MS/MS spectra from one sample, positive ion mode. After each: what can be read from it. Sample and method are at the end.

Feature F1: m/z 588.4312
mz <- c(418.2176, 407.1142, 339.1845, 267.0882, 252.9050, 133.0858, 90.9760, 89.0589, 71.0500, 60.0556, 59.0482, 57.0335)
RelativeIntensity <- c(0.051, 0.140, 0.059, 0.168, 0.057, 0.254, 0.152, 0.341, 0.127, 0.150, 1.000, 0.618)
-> Small ions: 89.0589 C4H9O2+, 71.0500 C4H7O+, 59.0482 C3H7O+, 57.0335 C3H5O+. Possible markers: 89.0589 (polyethylene glycol unit). No confident formula. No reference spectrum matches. Observed at 322 s.

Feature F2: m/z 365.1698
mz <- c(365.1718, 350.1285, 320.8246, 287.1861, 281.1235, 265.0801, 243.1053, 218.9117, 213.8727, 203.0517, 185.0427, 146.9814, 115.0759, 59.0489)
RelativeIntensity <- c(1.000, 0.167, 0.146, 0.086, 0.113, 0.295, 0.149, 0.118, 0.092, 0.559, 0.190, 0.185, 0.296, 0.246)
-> Tentative composition C14H31NaO7P+. This scan alone may not settle the call. Observed at 324 s.

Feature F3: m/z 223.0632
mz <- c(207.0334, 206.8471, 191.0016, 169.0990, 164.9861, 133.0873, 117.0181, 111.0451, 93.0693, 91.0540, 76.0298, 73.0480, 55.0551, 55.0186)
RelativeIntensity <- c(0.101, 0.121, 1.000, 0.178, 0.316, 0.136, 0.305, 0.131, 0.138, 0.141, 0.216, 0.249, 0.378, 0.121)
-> Composition C9H19S3+; not identified further. Some main peaks are unassigned, so the spectrum may be mixed. Observed at 328 s.

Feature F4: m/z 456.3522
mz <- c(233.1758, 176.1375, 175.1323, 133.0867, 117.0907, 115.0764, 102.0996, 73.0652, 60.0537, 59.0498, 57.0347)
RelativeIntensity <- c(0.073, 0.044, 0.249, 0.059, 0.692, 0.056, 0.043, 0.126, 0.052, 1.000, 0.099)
annotation <- c("C12H25O4+", NA, "C9H19O3+", "C6H13O3+", "C6H13O2+", NA, NA, "C4H9O+", NA, "C3H7O+", NA)
-> Likely formula C22H46O8 ([M+NH4]+, ion C22H50NO8+). Estimated probability 0.86. Observed at 335 s.

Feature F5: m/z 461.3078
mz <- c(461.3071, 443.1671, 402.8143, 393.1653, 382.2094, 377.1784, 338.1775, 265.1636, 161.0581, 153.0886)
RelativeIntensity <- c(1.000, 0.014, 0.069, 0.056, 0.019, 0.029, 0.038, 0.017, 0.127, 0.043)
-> Tentative composition C22H46NaO8+. This ion alone may not settle the call. Observed at 338 s.

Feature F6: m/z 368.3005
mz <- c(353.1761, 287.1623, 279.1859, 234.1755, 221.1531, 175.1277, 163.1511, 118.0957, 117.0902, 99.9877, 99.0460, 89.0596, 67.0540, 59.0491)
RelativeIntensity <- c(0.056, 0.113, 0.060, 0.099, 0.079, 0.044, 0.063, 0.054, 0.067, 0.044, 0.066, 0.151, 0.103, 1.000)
annotation <- c(NA, NA, NA, NA, NA, NA, NA, NA, "C6H13O2+", NA, NA, "C4H9O2+", "C5H7+", "C3H7O+")
-> Likely formula C18H38O6 ([M+NH4]+, ion C18H42NO6+). Likely class: Organooxygen compounds. This scan alone may not settle the call. Estimated probability 0.88. Observed at 352 s.
Ranked candidates for C18H38O6 [M+NH4]+: CCCOC(C)COC(C)COC(C)COC(C)COC(C)CO (17%); CC(O)COC(C)COC(C)COC(C)COC(C)COC(C)C (in silico) (12%); CC(C)OC(C)COC(C)COC(C)COC(C)COC(C)CO (5%); CCCOCC(C)OCC(C)OCC(C)OCC(C)OCC(C)O (5%); something else (61%)

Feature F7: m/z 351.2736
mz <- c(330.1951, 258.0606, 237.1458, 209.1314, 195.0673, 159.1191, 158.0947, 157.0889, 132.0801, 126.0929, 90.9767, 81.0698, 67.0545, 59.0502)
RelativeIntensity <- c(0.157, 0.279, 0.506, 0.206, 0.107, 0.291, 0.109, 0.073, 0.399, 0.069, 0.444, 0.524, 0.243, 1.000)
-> Tentative composition C18H39O6+. This scan alone may not settle the call. Some main peaks are unassigned, so the spectrum may be mixed. Observed at 354 s.

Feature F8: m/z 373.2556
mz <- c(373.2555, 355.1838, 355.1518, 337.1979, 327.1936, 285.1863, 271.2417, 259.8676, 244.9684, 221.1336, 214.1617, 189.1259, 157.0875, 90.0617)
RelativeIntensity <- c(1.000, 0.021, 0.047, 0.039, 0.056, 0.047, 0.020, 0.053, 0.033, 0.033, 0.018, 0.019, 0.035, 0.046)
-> Tentative composition C18H38NaO6+. This ion alone may not settle the call. Observed at 356 s.

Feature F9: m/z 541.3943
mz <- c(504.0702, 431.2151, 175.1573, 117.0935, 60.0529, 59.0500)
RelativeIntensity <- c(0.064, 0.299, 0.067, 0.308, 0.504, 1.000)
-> [M+H]+ of C27H56O10, probably PPG (9), CC(O)COC(C)COC(C)COC(C)COC(C)COC(C)COC(C)COC(C)COC(C)CO. Observed at 359 s.

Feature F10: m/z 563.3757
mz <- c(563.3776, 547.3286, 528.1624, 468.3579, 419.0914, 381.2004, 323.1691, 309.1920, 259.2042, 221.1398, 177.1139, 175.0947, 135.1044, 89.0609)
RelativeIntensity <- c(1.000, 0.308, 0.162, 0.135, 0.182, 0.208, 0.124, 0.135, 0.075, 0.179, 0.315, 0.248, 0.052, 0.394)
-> Composition C27H56NaO10+; not identified further. This ion alone may not settle the call. Observed at 363 s.

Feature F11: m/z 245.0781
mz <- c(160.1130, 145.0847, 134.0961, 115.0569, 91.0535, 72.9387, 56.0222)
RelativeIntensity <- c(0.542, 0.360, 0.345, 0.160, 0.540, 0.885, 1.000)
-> Small ions: 91.0535 C7H7+. Possible markers: 91.0535 (benzyl or tropylium). No confident formula. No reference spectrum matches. Observed at 368 s.

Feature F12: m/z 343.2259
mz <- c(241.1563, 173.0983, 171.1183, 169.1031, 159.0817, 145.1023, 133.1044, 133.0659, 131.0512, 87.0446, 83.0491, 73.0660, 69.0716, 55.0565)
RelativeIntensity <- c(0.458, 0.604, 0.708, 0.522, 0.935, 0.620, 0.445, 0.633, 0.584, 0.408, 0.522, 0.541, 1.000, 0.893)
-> Likely formula C22H30O3 ([M+H]+, ion C22H31O3+). Some main peaks are unassigned, so the spectrum may be mixed. Observed at 368 s.

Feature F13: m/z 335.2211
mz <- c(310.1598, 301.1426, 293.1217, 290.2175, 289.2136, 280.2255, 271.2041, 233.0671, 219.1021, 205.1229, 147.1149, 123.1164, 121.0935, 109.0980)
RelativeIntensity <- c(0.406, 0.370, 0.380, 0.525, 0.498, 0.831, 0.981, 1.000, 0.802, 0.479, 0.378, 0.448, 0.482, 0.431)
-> Likely formula C20H30O4 ([M+H]+, ion C20H31O4+). Some main peaks are unassigned, so the spectrum may be mixed. Observed at 373 s.

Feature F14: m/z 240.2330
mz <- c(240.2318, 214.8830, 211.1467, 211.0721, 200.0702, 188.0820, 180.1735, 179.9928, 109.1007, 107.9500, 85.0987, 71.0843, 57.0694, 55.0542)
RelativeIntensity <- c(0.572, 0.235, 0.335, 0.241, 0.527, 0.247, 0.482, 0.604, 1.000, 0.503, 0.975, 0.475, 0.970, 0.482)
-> Tentative composition C15H30NO+. This scan alone may not settle the call. Observed at 373 s.

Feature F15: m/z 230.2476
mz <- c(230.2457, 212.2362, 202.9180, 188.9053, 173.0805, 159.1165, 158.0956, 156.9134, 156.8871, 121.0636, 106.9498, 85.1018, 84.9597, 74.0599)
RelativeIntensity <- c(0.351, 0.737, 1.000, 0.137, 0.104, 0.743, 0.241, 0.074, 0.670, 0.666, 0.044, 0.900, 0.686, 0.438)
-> Tentative composition C14H32NO+. Some main peaks are unassigned, so the spectrum may be mixed. Observed at 377 s.

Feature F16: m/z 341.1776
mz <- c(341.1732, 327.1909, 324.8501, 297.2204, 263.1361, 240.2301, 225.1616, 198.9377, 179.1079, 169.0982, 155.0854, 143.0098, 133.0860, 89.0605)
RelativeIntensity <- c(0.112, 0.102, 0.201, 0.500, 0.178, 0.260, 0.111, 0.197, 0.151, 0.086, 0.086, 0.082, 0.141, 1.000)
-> Small ions: 155.0854 C12H11+, 133.0860 C6H13O3+, 89.0605 C4H9O2+. Possible markers: 89.0605 (polyethylene glycol unit). No confident formula. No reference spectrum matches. Observed at 384 s.

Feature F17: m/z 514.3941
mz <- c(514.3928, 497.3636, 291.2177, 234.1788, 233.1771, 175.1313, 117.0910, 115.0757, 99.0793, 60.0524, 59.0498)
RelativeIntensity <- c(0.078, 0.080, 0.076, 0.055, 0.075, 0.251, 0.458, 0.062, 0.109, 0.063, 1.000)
annotation <- c("C25H56NO9+ precursor", NA, NA, NA, NA, NA, "C6H13O2+", "C6H11O2+", "C6H11O+", NA, "C3H7O+")
-> Likely formula C25H52O9 ([M+NH4]+, ion C25H56NO9+). This scan alone may not settle the call. Estimated probability 0.85. Observed at 388 s.
Ranked candidates for C25H52O9 [M+NH4]+: COC(C)COC(C)COC(C)COC(C)COC(C)COC(C)COC(C)COC(C)CO (14%); COCC(C)OCC(C)OCC(C)OCC(C)OCC(C)OCC(C)OCC(C)OCC(C)O (7%); something else (79%)

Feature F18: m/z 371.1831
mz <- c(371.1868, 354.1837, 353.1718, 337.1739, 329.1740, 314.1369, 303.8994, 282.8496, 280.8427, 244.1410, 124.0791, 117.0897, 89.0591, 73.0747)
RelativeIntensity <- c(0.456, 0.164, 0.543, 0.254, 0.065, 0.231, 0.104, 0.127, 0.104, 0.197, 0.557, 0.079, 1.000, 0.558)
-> Mass differences fit H2O to 353.1718. Small ions: 89.0591 C4H9O2+. Possible markers: 89.0591 (polyethylene glycol unit). No confident formula. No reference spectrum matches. Observed at 389 s.

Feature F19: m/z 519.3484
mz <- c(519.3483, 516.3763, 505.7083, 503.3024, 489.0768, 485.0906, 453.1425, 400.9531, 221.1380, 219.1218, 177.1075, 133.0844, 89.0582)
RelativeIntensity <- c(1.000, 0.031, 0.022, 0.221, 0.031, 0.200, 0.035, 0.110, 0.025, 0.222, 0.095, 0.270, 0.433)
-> Composition C25H52NaO9+; not identified further. This ion alone may not settle the call. Observed at 390 s.

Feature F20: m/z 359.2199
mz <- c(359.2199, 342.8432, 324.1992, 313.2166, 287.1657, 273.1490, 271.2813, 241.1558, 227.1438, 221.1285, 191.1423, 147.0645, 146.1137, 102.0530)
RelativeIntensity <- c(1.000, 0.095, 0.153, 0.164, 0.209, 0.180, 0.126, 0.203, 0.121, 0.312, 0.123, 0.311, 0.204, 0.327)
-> No confident formula. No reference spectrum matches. Observed at 391 s.

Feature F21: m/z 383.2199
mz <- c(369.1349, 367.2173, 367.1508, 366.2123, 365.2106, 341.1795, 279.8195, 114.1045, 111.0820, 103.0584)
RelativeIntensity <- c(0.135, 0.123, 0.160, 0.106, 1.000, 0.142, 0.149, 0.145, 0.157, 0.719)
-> Tentative composition C22H32NaO4+. This scan alone may not settle the call. Observed at 392 s.

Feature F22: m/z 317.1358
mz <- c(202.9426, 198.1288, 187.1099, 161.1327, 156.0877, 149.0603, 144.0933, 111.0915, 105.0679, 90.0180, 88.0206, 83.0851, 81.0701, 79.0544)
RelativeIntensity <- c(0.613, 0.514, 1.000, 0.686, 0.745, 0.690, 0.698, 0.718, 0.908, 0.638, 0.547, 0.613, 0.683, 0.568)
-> Tentative composition C16H22NaO5+. Observed at 396 s.

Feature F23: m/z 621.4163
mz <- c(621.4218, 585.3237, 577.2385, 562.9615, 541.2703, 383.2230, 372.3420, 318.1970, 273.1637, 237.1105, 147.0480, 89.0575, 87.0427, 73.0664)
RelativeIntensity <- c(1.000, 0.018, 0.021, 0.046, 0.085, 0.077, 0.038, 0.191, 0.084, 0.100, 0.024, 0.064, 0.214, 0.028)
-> Composition C30H62NaO11+; not identified further. This ion alone may not settle the call. Observed at 398 s.

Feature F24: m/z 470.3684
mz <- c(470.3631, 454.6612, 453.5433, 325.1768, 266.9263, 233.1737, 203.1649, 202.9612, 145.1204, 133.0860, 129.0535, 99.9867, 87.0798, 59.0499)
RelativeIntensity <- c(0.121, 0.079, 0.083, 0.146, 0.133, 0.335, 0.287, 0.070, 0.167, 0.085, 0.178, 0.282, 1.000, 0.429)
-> Small ions: 133.0860 C6H13O3+, 59.0499 C3H7O+. No confident formula. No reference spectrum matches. Observed at 405 s.

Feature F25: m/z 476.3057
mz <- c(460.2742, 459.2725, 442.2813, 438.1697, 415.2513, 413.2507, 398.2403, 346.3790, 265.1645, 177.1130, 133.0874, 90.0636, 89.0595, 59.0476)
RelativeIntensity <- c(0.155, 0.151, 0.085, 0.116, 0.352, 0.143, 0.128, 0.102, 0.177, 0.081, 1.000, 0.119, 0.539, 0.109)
annotation <- c("C19H42NO11+ (loss of CH4)", NA, NA, NA, "C18H39O10+ (loss of C2H7NO)", NA, "C17H36NO9+ (loss of C3H10O2)", NA, NA, "C8H17O4+", NA, NA, "C4H9O2+", NA)
-> Tentative composition C20H46NO11+. Estimated probability 0.88. Observed at 408 s.

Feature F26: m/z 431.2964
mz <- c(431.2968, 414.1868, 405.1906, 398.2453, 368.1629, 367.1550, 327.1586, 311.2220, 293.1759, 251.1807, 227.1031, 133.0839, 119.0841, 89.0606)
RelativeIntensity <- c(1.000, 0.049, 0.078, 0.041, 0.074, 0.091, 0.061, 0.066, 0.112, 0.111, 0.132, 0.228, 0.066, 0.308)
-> Composition C21H44NaO7+; not identified further. This ion alone may not settle the call. Observed at 413 s.

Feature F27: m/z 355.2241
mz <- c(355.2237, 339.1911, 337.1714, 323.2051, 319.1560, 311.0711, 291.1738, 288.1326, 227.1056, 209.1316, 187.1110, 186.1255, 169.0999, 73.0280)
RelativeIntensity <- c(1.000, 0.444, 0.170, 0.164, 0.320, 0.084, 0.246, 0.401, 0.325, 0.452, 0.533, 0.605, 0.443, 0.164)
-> Small ions: 73.0280 C3H5O2+. Candidate ion formulas, none certain: C23H31O3+ (52% of fragment height). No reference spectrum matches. Observed at 419 s.

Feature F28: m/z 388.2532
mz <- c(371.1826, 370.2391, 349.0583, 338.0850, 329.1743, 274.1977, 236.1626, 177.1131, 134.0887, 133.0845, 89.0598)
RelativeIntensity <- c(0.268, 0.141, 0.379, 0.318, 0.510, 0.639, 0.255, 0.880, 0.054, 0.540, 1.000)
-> [M+NH4]+ of C16H34O9, probably Octaethylene glycol, OCCOCCOCCOCCOCCOCCOCCOCCO. Observed at 424 s.

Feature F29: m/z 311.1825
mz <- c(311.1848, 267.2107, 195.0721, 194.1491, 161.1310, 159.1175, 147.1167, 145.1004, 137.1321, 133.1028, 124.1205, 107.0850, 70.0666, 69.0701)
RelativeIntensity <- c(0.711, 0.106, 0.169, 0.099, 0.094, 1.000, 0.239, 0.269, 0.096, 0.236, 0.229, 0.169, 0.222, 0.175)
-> Small ions: 159.1175 C12H15+, 147.1167 C11H15+, 145.1004 C11H13+, 137.1321 C10H17+, 107.0850 C8H11+, 69.0701 C5H9+. No confident formula. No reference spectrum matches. Observed at 432 s.

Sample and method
Mass spectrometer: 6545 Q-TOF LC/MS
Study design: Prefractions and HPLC fractions from four Tolypocladium fungal species were analysed by LC-MS and molecular networking to find peptaibols and related peptides such as tolypocladamide. The runs include methanol blanks and successive fractionation steps of T. inflatum.
Run type: blank
Study: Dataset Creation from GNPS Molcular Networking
